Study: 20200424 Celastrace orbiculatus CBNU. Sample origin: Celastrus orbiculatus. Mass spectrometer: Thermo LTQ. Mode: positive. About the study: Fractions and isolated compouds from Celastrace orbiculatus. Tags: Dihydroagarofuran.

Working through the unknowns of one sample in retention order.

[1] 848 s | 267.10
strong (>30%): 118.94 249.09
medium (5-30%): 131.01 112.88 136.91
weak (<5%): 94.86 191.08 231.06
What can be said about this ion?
Best ion formula, uncertain: C12H15N2O5+. The call may need more than this one scan.

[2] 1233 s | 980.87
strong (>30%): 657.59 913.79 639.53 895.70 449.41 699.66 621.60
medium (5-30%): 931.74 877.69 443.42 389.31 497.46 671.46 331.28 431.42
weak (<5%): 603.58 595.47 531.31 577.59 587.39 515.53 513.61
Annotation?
Best ion formula, uncertain: C63H114NO6+. This scan alone may not settle the call. Estimated probability 0.69.
